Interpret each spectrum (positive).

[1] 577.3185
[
* 577.3194	100 <C26H50NaO12+ precursor>
* 89.0597	14 <C4H9O2+>
* 407.1888	10 <C16H32NaO10+>
* 143.0338	9 <C6H7O4+>
* 145.0496	7 <C6H9O4+>
* 133.0860	7
* 225.0065	6
* 85.1012	5 <C6H13+>
* 275.1089	4
* 71.0857	4 <C5H11+>
* 57.0703	3 <C4H9+>
* 519.3143	3
* 231.0837	3 <C8H16NaO6+>
* 87.0440	2 <C4H7O2+>
* 99.0441	2 <C5H7O2+>
* 239.1486	2 <C10H23O6+>
* 349.1849	2 <C16H29O8+>
* 357.1885	2 <C16H30NaO7+>
* 95.0855	2 <C7H11+>
* 81.0699	2 <C6H9+>
* 206.9958	2
* 107.0851	1 <C8H11+>
* 103.0384	1 <C4H7O3+>
* 145.1008	1 <C11H13+>
* 136.0614	1
* 93.0702	1 <C7H9+>
* 83.0858	1 <C6H11+>
* 121.1012	1 <C9H13+>
]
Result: Best ion formula, uncertain: C26H50NaO12+. RT 5.2 min.
Candidates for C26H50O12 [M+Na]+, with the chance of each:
- 0.33 CCCCCCCC(=O)OCCOCCOCCOCCOCCOCCOCCOCCOCC(=O)O
- 0.19 CCCCC(CC)C(=O)OCCOCCOCCOCCOCCOCCOCCOCCOCC(=O)O
- 0.48 not listed

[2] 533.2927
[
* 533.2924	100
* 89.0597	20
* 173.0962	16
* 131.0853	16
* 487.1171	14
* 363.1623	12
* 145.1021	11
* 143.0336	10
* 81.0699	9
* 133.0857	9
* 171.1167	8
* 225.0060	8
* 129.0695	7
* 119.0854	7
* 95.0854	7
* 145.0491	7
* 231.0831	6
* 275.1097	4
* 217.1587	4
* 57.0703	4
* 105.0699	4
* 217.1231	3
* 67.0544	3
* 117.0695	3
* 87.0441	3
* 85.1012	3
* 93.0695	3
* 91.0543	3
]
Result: By mass alone: 171.1167 C13H15+, 131.0853 C10H11+, 129.0695 C10H9+, 119.0854 C9H11+, 117.0695 C9H9+, 105.0699 C8H9+, 95.0854 C7H11+, 93.0695 C7H9+, 91.0543 C7H7+, 89.0597 C4H9O2+, 87.0441 C4H7O2+, 85.1012 C6H13+, 81.0699 C6H9+, 67.0544 C5H7+, 57.0703 C4H9+. RT 5.2 min.

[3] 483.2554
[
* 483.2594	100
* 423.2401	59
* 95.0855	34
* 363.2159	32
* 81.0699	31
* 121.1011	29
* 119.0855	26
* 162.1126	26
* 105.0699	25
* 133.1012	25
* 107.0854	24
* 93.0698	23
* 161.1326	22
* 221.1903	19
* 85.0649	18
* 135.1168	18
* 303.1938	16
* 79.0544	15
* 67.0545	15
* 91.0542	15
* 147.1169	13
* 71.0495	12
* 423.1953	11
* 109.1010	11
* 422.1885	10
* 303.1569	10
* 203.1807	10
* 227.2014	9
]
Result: By mass alone: 162.1126 C7H16NO3+, 161.1326 C12H17+, 147.1169 C11H15+, 135.1168 C10H15+, 121.1011 C9H13+, 119.0855 C9H11+, 109.1010 C8H13+, 107.0854 C8H11+, 105.0699 C8H9+, 95.0855 C7H11+, 93.0698 C7H9+, 91.0542 C7H7+, 85.0649 C5H9O+, 81.0699 C6H9+, 79.0544 C6H7+, 71.0495 C4H7O+, 67.0545 C5H7+. RT 5.2 min.

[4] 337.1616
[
* 337.1617	100 <C16H26NaO6+ precursor>
* 277.1405	45 <C14H22NaO4+ (loss of C2H4O2)>
* 135.1167	24 <C10H15+>
* 93.0698	19 <C7H9+>
* 107.0855	13 <C8H11+>
* 84.9597	12
* 217.1202	8 <C12H18NaO2+>
* 79.0543	5 <C6H7+>
* 302.0319	5
* 278.1427	4
* 102.9701	3
* 153.1269	3 <C10H17O+>
* 311.0369	3
* 81.0699	2 <C6H9+>
* 303.0310	2
* 293.0265	2
* 248.9405	2
* 120.9805	2
* 171.1378	2
* 98.9752	1
* 69.0702	1
* 67.0546	1
]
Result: Ion C16H26NaO6+, likely [M+Na]+ of C16H26O6; structure open. RT 5.2 min.
Candidates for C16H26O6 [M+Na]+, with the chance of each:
- 0.24 CC(=O)OCC(C)C1CC(OC(C)=O)C(C)C1COC(C)=O
- 0.11 CC(=O)OCC1(C)CCCC(OC(C)=O)C1(C)COC(C)=O
- 0.08 CC(=O)OC1CC(C)(C(C)C)CC(OC(C)=O)C1OC(C)=O
- 0.08 CC(=O)OCC(OC(C)=O)C(C)(C)C(C=C(C)C)OC(C)=O
- 0.49 not listed

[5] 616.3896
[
* 171.1379	100 <C10H19O2+ from *CCOC(=O)CCCCCCC>
* 59.0496	24 <C3H7O+>
* 89.0597	13 <C4H9O2+>
* 103.0389	9 <C4H7O3+ from *CCOCC(=O)O>
* 117.0909	8 <C6H13O2+>
* 133.0858	7
* 172.1413	5
* 87.0441	5 <C4H7O2+>
* 115.0752	4
* 57.0702	3
]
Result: Likely CCCCCCCC(=O)OCCOCCOCCOCCOCCOCCOCCOCCOCCOCC(=O)O (C28H54O13, [M+NH4]+). RT 5.3 min.
Candidates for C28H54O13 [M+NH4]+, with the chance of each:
- 0.74 CCCCCCCC(=O)OCCOCCOCCOCCOCCOCCOCCOCCOCCOCC(=O)O
- 0.04 CCCCC(CC)C(=O)OCCOCCOCCOCCOCCOCCOCCOCCOCCOCC(=O)O
- 0.22 not listed

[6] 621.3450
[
* 89.0597	100 <C4H9O2+>
* 138.0549	72
* 143.0339	60 <C6H7O4+>
* 145.0495	46 <C6H9O4+>
* 133.0858	41
* 204.0866	39
* 225.0061	37
* 71.0858	25 <C5H11+>
* 126.0552	23
* 57.0704	22 <C4H9+>
* 85.1010	21 <C6H13+>
* 168.0662	21
* 186.0759	20
* 85.0285	20 <C4H5O2+>
* 144.0655	18
* 81.0699	15 <C6H9+>
* 93.0700	14 <C7H9+>
* 131.0857	14 <C10H11+>
* 177.1117	13 <C8H17O4+>
* 87.0440	12 <C4H7O2+>
* 105.0700	12 <C8H9+>
* 83.0492	12 <C5H7O+>
* 206.9964	11
* 95.0855	11 <C7H11+>
* 98.9841	11
* 185.1326	11 <C14H17+>
* 73.0651	11 <C4H9O+>
* 444.3670	10
]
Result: Ion C28H54NaO13+, likely [M+Na]+ of C28H54O13; structure open. A better scan would help confirm this. RT 5.3 min.
Candidates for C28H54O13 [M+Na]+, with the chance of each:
- 0.39 CCCCCCCC(=O)OCCOCCOCCOCCOCCOCCOCCOCCOCCOCC(=O)O
- 0.06 CCCCC(CC)C(=O)OCCOCCOCCOCCOCCOCCOCCOCCOCCOCC(=O)O
- 0.55 not listed

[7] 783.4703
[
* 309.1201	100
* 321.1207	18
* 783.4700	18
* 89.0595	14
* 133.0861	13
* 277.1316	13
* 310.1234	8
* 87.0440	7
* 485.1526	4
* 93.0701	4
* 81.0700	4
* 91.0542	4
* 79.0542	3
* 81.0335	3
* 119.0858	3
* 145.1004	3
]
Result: Ion formula C36H72NaO16+; adduct and structure open. This ion alone may not settle the call. RT 5.3 min.

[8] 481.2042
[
* 481.2046	100 <C22H34NaO10+ precursor>
* 421.1776	67
* 177.1272	57 <C12H17O+>
* 159.1168	35 <C12H15+>
* 361.1618	29 <C18H26NaO6+>
* 93.0698	20 <C7H9+>
* 131.0854	19 <C10H11+>
* 119.0854	18 <C9H11+>
* 301.1405	18 <C16H22NaO4+>
* 107.0853	16 <C8H11+>
* 81.0701	16 <C6H9+>
* 117.0699	15 <C9H9+>
* 133.1010	15
* 241.1197	14 <C14H18NaO2+>
* 361.2000	13 <C21H29O5+>
* 135.1166	13 <C10H15+>
* 95.0853	12 <C7H11+>
* 149.1324	12 <C11H17+>
* 91.0541	12 <C7H7+>
* 435.2480	11
* 105.0698	9 <C8H9+>
* 79.0543	8 <C6H7+>
* 109.1011	8 <C8H13+>
* 301.1770	8 <C17H26NaO3+>
* 95.0491	7 <C6H7O+>
* 171.1384	7 <C10H19O2+>
* 422.1835	7
* 90.9765	7
]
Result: Ion C22H34NaO10+, likely [M+Na]+ of C22H34O10; structure open. RT 5.3 min.

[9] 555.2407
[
* 173.1324	100 <C13H17+>
* 131.0854	52 <C10H11+>
* 555.2402	45 <C25H40NaO12+ precursor>
* 145.1011	38 <C11H13+>
* 117.0698	37 <C9H9+>
* 495.2191	32 <C23H36NaO10+ (loss of C2H4O2)>
* 435.1975	15 <C21H32NaO8+>
* 79.0543	14 <C6H7+>
* 67.0545	14 <C5H7+>
* 91.0542	14 <C7H7+>
* 93.0698	13 <C7H9+>
* 119.0855	12 <C9H11+>
* 107.0855	12 <C8H11+>
* 95.0854	11 <C7H11+>
* 105.0699	11 <C8H9+>
* 81.0700	10 <C6H9+>
* 375.1772	9 <C19H28NaO6+>
* 174.1358	6
* 315.1563	6 <C17H24NaO4+>
* 69.0701	4 <C5H9+>
* 496.2221	3
]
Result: Best ion formula, uncertain: C25H40NaO12+. This ion alone may not settle the call. RT 5.3 min.

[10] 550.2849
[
* 173.1324	100 <C13H17+>
* 131.0855	30 <C10H11+>
* 145.1011	22 <C11H13+>
* 117.0698	20 <C9H9+>
* 233.1535	9 <C15H21O2+>
* 67.0545	9 <C5H7+>
* 91.0542	7 <C7H7+>
* 119.0854	7 <C9H11+>
* 95.0855	7 <C7H11+>
* 79.0543	7 <C6H7+>
* 174.1357	6
* 105.0698	6 <C8H9+>
* 93.0699	6 <C7H9+>
* 107.0854	5 <C8H11+>
* 81.0700	5 <C6H9+>
* 69.0701	3
]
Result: Ion C25H44NO12+, likely [M+NH4]+ of C25H40O12; structure open. RT 5.3 min.

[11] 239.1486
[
* 89.0597	100 <C4H9O2+ from *CCOCCO>
* 179.1429	48
* 105.0698	46 <C8H9+>
* 133.0859	39
* 95.0855	20 <C7H11+>
* 123.0803	15 <C8H11O+>
* 81.0700	15 <C6H9+>
* 107.0854	11 <C8H11+>
* 93.0700	10 <C7H9+>
* 69.0701	9 <C5H9+>
* 121.1011	9 <C9H13+>
* 161.1325	9
* 137.1321	8
* 109.1012	8 <C8H13+>
* 109.0647	6 <C7H9O+>
* 67.0545	6 <C5H7+>
* 198.0002	6
* 84.9598	5
* 71.0494	5 <C4H7O+>
* 119.0855	5 <C9H11+>
* 137.0959	5 <C9H13O+>
* 216.0122	5
* 79.0543	5 <C6H7+>
* 135.1167	5
* 55.0548	5 <C4H7+>
* 234.9615	4
* 95.0492	4 <C6H7O+>
* 91.0542	4 <C7H7+>
]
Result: Likely pentaethylene glycol, OCCOCCOCCOCCOCCO (C10H22O6, [M+H]+). RT 5.3 min.
Candidates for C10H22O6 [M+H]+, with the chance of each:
- 0.71 pentaethylene glycol, OCCOCCOCCOCCOCCO
- 0.29 not listed

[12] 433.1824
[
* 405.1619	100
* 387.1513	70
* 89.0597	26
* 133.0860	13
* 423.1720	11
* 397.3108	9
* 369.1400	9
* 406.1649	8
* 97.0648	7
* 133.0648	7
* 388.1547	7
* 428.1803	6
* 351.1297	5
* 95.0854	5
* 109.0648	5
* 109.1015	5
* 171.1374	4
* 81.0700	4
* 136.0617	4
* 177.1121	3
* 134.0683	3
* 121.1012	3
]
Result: By mass alone: 97.0648 C6H9O+, 89.0597 C4H9O2+. RT 5.3 min.

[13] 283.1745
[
* 89.0597	100 <C4H9O2+ from *CCOCCO>
* 133.0859	37
* 57.0704	10 <C4H9+>
* 95.0856	9 <C7H11+>
* 71.0858	8 <C5H11+>
* 81.0700	8 <C6H9+>
* 69.0702	7 <C5H9+>
* 121.1014	7 <C9H13+>
* 177.1120	7 <C8H17O4+ from *CCOCCOCCOCCO>
* 93.0699	7 <C7H9+>
* 83.0857	6 <C6H11+>
* 135.1167	6 <C10H15+>
* 109.1011	6 <C8H13+>
* 85.1014	5 <C6H13+>
* 283.1735	5 <C12H27O7+ precursor>
* 97.1014	5 <C7H13+>
* 107.0855	5 <C8H11+>
* 116.9857	5
* 84.9597	4
* 247.2428	4
* 97.0647	4
* 55.0547	3
* 229.0144	3
* 134.9964	3
* 175.9830	3
* 239.1485	3
* 163.1483	3
* 87.0439	3
]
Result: Likely Hexaethylene glycol, OCCOCCOCCOCCOCCOCCO (C12H26O7, [M+H]+). RT 5.3 min.
Candidates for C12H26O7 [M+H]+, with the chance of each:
- 0.79 Hexaethylene glycol, OCCOCCOCCOCCOCCOCCO
- 0.21 not listed

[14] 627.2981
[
* 627.3007	100 <C29H48NaO13+ precursor>
* 89.0596	65 <C4H9O2+>
* 93.0699	45 <C7H9+>
* 131.0855	43 <C10H11+>
* 81.0701	41 <C6H9+>
* 145.1013	38 <C11H13+>
* 133.0863	38
* 119.0856	37 <C9H11+>
* 91.0544	37 <C7H7+>
* 95.0855	37 <C7H11+>
* 567.2787	36
* 105.0700	34 <C8H9+>
* 79.0543	34 <C6H7+>
* 387.2150	32 <C21H32NaO5+>
* 83.0492	31 <C5H7O+>
* 67.0545	29 <C5H7+>
* 111.0803	28 <C7H11O+>
* 447.2332	28
* 147.1166	26 <C11H15+>
* 507.2541	25
* 87.0442	25 <C4H7O2+>
* 107.0853	25 <C8H11+>
* 129.0699	24 <C10H9+>
* 133.1012	24
* 121.1011	23 <C9H13+>
* 157.1015	23 <C12H13+>
* 117.0698	23 <C9H9+>
* 109.1010	21 <C8H13+>
]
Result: Ion C29H48NaO13+, likely [M+Na]+ of C29H48O13; structure open. This ion alone may not settle the call. RT 5.3 min.

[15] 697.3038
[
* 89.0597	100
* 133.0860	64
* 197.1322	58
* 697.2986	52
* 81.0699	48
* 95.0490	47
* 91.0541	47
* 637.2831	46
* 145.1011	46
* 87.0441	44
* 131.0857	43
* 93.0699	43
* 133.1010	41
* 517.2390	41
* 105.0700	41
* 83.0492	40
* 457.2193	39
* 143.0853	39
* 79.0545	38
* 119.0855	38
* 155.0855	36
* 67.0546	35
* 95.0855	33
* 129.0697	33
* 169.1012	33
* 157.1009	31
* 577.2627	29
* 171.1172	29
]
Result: Neutral losses: C2H4O2 to 637.2831. By mass alone: 171.1172 C13H15+, 169.1012 C13H13+, 157.1009 C12H13+, 155.0855 C12H11+, 145.1011 C11H13+, 143.0853 C11H11+, 131.0857 C10H11+, 129.0697 C10H9+, 119.0855 C9H11+, 105.0700 C8H9+, 95.0855 C7H11+, 95.0490 C6H7O+, 93.0699 C7H9+, 91.0541 C7H7+, 89.0597 C4H9O2+, 87.0441 C4H7O2+, 83.0492 C5H7O+, 81.0699 C6H9+, 79.0545 C6H7+, 67.0546 C5H7+. Formula candidates: C27H54O18P+ (100% of fragment height); C32H50NaO15+ (100% of fragment height); C29H49N2O17+ (100% of fragment height). RT 5.3 min.

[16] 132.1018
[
* 86.0965	100 <C5H12N+ (loss of CH2O2)>
* 88.0231	38
* 88.0043	11
* 97.0284	10
* 56.9652	9
* 79.0180	9
* 122.0192	7
* 60.0448	6 <C2H6NO+ (loss of C4H8O)>
* 97.0095	6
* 89.0020	6
* 69.0702	5 <C5H9+ (loss of CH5NO2)>
* 99.0032	4
* 87.0997	3
* 132.1018	3 <C6H14NO2+ precursor>
]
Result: [M+H]+ of C6H13NO2; a weak lead is Leucine, CC(C)CC(N)C(=O)O or something close to it. RT 5.4 min.
Candidates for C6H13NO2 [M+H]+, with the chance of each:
- 0.50 Leucine, CC(C)CC(N)C(=O)O
- 0.08 Isoleucine, CCC(C)C(N)C(=O)O
- 0.03 Norleucine, CCCCC(N)C(=O)O
- 0.39 not listed

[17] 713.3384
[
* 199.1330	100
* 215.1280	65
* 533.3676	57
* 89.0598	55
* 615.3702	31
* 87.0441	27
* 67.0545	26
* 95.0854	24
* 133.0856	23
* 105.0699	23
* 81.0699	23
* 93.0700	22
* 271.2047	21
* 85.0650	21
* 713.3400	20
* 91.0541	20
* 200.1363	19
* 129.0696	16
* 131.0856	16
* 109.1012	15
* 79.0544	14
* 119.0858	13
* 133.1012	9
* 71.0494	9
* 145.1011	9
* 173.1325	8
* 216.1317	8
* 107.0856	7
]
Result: By mass alone: 173.1325 C13H17+, 145.1011 C11H13+, 131.0856 C10H11+, 129.0696 C10H9+, 119.0858 C9H11+, 109.1012 C8H13+, 107.0856 C8H11+, 105.0699 C8H9+, 95.0854 C7H11+, 93.0700 C7H9+, 91.0541 C7H7+, 89.0598 C4H9O2+, 87.0441 C4H7O2+, 85.0650 C5H9O+, 81.0699 C6H9+, 79.0544 C6H7+, 71.0494 C4H7O+, 67.0545 C5H7+. Formula candidates: C36H57O10S2+ (96% of fragment height). RT 5.4 min.

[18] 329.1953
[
* 149.1325	100 <C11H17+>
* 93.0698	78 <C7H9+>
* 107.0855	72 <C8H11+>
* 81.0700	39 <C6H9+>
* 121.1011	34 <C9H13+>
* 79.0543	30 <C6H7+>
* 95.0854	18 <C7H11+>
* 67.0545	17 <C5H7+>
* 69.0701	12 <C5H9+>
* 85.0285	12 <C4H5O2+>
* 87.0441	10 <C4H7O2+>
* 83.0856	10 <C6H11+>
* 85.0648	9 <C5H9O+>
* 150.1357	6
* 55.0547	6 <C4H7+>
* 89.0596	6 <C4H9O2+>
* 91.0542	5 <C7H7+>
* 105.0697	4
* 209.1536	4
* 94.0731	3
* 109.1011	3
* 167.1428	3
]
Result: Ion C17H29O6+, likely [M+H]+ of C17H28O6; structure open. RT 5.4 min.

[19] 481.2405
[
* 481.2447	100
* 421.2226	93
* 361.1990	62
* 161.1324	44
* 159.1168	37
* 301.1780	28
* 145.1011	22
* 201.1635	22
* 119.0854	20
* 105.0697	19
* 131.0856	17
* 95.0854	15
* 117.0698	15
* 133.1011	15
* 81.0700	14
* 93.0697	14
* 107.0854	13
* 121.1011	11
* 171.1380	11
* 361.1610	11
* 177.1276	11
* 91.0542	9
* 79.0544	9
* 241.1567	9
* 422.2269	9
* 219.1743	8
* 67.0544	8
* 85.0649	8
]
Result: Neutral losses: C6H12O6 to 301.1780. By mass alone: 171.1380 C10H19O2+, 161.1324 C12H17+, 159.1168 C12H15+, 145.1011 C11H13+, 131.0856 C10H11+, 121.1011 C9H13+, 119.0854 C9H11+, 117.0698 C9H9+, 107.0854 C8H11+, 105.0697 C8H9+, 95.0854 C7H11+, 93.0697 C7H9+, 91.0542 C7H7+, 85.0649 C5H9O+, 81.0700 C6H9+, 79.0544 C6H7+, 67.0544 C5H7+. Formula candidates: C23H38NaO9+ (100% of fragment height). RT 5.4 min.

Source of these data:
Source: Homo sapiens
Instrument: Q Exactive
Study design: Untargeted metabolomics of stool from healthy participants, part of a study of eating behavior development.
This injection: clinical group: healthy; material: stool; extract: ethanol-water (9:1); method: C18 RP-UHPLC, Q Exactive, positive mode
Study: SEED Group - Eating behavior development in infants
